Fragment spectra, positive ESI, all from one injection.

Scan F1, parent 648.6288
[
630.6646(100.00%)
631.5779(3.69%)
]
Best ion formula, uncertain: C42H82NO3+. A better scan would help confirm this. Much of the strong signal is not assigned to this ion. RT = 24.5 min

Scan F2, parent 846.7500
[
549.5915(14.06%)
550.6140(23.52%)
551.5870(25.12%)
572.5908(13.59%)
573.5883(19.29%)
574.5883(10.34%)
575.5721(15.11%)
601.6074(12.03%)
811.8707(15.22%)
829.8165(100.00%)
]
Best ion formula, uncertain: C53H98NO6+. The selected precursor is its M+2 isotope peak. RT = 26.9 min

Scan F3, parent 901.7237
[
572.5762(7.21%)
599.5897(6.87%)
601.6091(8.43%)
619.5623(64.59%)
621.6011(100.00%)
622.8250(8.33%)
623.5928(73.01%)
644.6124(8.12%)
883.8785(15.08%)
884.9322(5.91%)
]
C57H98NaO6+; most likely C57H98O6 as [M+Na]+. No structure assigned. Class: Glycerolipids. A better scan would help confirm this. RT = 26.9 min

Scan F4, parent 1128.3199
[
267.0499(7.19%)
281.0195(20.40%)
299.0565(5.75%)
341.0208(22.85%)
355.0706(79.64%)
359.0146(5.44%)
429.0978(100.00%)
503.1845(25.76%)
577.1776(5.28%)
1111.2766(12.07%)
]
Likely siloxane background ion. A better scan would help confirm this. RT = 25.5 min

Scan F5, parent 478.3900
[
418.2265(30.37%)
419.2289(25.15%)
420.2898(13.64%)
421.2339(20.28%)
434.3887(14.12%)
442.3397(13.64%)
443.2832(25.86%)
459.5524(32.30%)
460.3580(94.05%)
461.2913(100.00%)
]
Best ion formula, uncertain: C29H52NO4+. A better scan would help confirm this. RT = 25.7 min

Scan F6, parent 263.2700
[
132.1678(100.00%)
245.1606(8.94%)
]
Best ion formula, uncertain: C14H35N2O2+. A better scan would help confirm this. Much of the strong signal is not assigned to this ion. RT = 25.0 min

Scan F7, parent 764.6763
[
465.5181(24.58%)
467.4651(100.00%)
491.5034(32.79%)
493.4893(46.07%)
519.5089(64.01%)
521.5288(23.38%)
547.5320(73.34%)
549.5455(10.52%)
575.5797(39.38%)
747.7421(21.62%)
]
Ion formula C47H90NO6+; adduct and structure open. A better scan would help confirm this. RT = 26.1 min

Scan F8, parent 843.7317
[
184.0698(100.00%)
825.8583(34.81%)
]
Best ion formula, uncertain: C49H100N2O6P+. RT = 25.1 min

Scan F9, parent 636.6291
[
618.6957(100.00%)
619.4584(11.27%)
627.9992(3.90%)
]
Best ion formula, uncertain: C41H82NO3+. Much of the strong signal is not assigned to this ion. RT = 24.9 min

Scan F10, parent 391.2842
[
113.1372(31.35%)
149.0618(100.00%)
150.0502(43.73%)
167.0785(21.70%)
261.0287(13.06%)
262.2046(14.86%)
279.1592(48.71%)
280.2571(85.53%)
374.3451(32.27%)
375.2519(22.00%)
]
Main product ions: 375.2519 C23H35O4+, 279.1592 C16H23O4+. Best ion formula, uncertain: C24H39O4+. Much of the strong signal is not assigned to this ion. RT = 25.5 min

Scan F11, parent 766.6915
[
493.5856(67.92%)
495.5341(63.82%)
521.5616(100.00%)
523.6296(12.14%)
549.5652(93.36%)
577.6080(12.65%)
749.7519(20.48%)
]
Best ion formula, uncertain: C47H92NO6+. A better scan would help confirm this. RT = 26.6 min

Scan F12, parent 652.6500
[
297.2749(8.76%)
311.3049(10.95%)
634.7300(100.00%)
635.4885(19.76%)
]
Best ion formula, uncertain: C42H84NO3+. The selected precursor is its M+2 isotope peak. RT = 25.3 min

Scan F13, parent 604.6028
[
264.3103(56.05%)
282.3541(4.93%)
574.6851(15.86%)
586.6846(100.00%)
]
Ion formula C40H78NO2+; adduct and structure open. A better scan would help confirm this. Much of the strong signal is not assigned to this ion. RT = 24.5 min

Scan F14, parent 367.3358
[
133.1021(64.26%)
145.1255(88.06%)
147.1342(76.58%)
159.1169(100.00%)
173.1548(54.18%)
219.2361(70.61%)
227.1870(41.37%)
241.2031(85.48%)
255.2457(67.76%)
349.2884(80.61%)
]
Assigned ions: 159.1169 C12H15+, 133.1021 C10H13+. [M+H-2H2O]+ of C27H46O2; a weak lead is cholest-5-ene-3beta,24-diol, CC(C)C(O)CCC(C)C1CCC2C3CC=C4CC(O)CCC4(C)C3CCC12C or something close to it. RT = 25.7 min

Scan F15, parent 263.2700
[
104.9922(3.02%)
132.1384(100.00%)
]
Best ion formula, uncertain: C14H35N2O2+. RT = 25.9 min

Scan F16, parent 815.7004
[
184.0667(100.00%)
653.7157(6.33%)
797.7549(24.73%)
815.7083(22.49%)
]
Best ion formula, uncertain: C47H96N2O6P+. A better scan would help confirm this. Much of the strong signal is not assigned to this ion. RT = 24.7 min

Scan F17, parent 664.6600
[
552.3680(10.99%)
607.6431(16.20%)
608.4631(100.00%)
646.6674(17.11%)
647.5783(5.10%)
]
Best ion formula, uncertain: C43H86NO3+. A better scan would help confirm this. Much of the strong signal is not assigned to this ion. RT = 25.7 min

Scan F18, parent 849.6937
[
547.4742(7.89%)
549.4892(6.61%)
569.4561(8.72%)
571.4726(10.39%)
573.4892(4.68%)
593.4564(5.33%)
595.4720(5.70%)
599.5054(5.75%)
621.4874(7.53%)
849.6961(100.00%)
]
Fragments: 621.4874 C39H66NaO4+, 547.4742 C35H63O4+. C53H94NaO6+; most likely C53H94O6 as [M+Na]+. No structure assigned. Class: Glycerolipids. RT = 26.8 min

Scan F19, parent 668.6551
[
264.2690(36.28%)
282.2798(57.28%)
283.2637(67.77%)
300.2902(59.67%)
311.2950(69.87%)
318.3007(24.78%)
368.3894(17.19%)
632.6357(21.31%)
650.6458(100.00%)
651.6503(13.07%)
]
Neutral losses: H2O to 650.6458, 2 H2O to 632.6357. Fragments: 650.6458 C42H84NO3+, 311.2950 C20H39O2+, 283.2637 C18H35O2+. Likely the lipid Cer 42:0;O3 (C42H85NO4, [M+H]+). RT = 24.8 min

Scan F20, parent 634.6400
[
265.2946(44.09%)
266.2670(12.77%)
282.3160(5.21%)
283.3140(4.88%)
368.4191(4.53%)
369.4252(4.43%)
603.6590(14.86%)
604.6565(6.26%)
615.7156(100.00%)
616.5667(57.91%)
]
Ion formula C42H82NO2+; adduct and structure open. The selected precursor is its M+2 isotope peak. RT = 25.3 min

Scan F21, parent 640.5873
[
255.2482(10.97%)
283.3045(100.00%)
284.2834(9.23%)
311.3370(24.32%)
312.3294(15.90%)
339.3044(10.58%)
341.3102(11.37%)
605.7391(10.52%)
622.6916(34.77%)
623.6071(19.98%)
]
Best ion formula, uncertain: C39H78NO5+. Much of the strong signal is not assigned to this ion. RT = 24.3 min

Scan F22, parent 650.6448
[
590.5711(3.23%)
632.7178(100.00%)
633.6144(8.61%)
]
Ion formula C42H84NO3+; adduct and structure open. A better scan would help confirm this. Much of the strong signal is not assigned to this ion. RT = 25.4 min

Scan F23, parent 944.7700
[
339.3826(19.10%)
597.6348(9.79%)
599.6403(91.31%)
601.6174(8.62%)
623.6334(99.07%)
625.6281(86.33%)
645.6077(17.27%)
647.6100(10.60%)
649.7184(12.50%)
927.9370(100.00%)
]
Fragments: 647.6100 C46H79O+, 625.6281 C44H81O+, 623.6334 C41H83O3+, 597.6348 C43H81+. Best ion formula, uncertain: C61H102NO6+. Class: Glycerolipids. RT = 26.7 min

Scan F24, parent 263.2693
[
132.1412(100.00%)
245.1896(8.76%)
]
Best ion formula, uncertain: C14H35N2O2+. A better scan would help confirm this. Much of the strong signal is not assigned to this ion. RT = 25.4 min

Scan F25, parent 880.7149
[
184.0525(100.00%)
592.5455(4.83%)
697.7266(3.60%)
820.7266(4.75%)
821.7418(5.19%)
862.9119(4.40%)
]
Likely the lipid PC O-44:4 (C52H98NO7P, [M+H]+). A better scan would help confirm this. RT = 24.3 min

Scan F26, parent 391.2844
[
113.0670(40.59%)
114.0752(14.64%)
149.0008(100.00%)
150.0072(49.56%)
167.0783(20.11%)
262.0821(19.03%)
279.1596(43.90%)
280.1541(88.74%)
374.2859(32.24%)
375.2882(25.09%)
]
Best ion formula, uncertain: C24H39O4+. Much of the strong signal is not assigned to this ion. RT = 25.9 min

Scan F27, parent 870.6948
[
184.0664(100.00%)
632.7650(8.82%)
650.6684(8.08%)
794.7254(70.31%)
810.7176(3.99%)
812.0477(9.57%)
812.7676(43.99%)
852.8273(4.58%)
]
Best ion formula, uncertain: C50H97NO8P+. RT = 24.4 min

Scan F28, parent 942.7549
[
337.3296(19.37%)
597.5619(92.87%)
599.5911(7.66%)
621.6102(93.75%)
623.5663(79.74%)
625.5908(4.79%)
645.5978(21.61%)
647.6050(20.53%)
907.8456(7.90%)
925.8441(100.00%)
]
Best ion formula, uncertain: C61H100NO6+. RT = 26.1 min

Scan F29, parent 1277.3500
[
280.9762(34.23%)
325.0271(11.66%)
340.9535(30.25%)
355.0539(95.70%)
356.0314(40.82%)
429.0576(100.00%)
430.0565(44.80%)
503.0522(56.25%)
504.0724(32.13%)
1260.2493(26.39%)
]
Likely siloxane background ion. A better scan would help confirm this. RT = 26.1 min

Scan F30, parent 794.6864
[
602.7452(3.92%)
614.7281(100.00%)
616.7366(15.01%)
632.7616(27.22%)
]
Ion formula C48H92NO7+; adduct and structure open. A better scan would help confirm this. Much of the strong signal is not assigned to this ion. RT = 24.4 min

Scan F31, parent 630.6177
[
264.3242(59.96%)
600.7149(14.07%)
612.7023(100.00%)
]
Ion formula C42H80NO2+; adduct and structure open. A better scan would help confirm this. Much of the strong signal is not assigned to this ion. RT = 24.4 min

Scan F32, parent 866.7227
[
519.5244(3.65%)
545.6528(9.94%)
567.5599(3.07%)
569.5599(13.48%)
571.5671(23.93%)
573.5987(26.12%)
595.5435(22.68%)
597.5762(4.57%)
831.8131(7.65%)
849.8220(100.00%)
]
Best ion formula, uncertain: C55H96NO6+. Much of the strong signal is not assigned to this ion. RT = 26.0 min

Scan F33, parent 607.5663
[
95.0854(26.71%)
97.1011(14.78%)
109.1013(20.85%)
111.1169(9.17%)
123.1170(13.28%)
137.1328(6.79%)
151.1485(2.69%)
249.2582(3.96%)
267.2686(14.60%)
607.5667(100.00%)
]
Ion formula C39H75O4+; adduct and structure open. Class: Glycerolipids. RT = 25.1 min

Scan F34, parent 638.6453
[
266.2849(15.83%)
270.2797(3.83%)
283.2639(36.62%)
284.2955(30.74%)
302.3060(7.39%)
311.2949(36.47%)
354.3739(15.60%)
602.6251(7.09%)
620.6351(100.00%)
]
Neutral losses: H2O to 620.6351. Likely the lipid Cer 41:0;O2 (C41H83NO3, [M+H]+). RT = 25.3 min

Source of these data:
Organism or sample type: Homo sapiens
Acquired on: LTQ Velos ETD
Run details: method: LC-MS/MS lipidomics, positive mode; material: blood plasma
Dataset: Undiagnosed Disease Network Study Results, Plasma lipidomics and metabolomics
